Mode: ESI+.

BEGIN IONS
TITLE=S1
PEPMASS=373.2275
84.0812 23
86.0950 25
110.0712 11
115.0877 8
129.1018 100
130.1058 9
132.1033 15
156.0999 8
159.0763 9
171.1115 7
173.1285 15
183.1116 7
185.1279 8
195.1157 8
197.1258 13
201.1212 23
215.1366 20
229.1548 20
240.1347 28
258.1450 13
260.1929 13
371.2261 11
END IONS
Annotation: Fragments with one fitting formula: 173.1285 C8H17N2O2+, 159.0763 C6H11N2O3+, 129.1018 C6H13N2O+, 110.0712 C5H8N3+, 84.0812 C5H10N+. Often a marker: 84.0812 (lysine or pipecolate immonium); isomers are possible. Retention 0.6 min.

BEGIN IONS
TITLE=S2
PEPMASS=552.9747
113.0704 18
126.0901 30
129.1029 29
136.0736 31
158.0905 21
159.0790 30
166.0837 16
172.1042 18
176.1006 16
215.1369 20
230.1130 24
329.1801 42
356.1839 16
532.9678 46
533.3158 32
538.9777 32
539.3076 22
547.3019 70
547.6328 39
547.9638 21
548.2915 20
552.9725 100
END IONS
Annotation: Precursor loses HF to 532.9678. Fragments with one fitting formula: 113.0704 C5H9N2O+. Retention 2.7 min.

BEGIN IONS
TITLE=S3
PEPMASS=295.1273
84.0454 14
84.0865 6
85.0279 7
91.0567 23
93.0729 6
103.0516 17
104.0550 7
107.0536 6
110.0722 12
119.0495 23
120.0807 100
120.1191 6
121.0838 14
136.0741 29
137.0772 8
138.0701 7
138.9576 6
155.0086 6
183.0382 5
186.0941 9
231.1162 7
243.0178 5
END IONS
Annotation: Ion C14H19N2O5+, likely [M+H]+ of C14H18N2O5; structure open. This scan alone may not settle the call. Retention 2.8 min.
Assigned peaks: 155.0086 = C5H3N2O4+; 120.0807 = C8H10N+; 119.0495 = C8H7O+; 85.0279 = C4H5O2+

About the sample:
Source: Homo sapiens
Instrument: maXis
Method: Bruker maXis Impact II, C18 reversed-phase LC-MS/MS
Clinical group: cystic fibrosis
Extract: ethyl acetate and methanol
Material: sputum
Title: Longitudinal CF Sputum Samples
Accession: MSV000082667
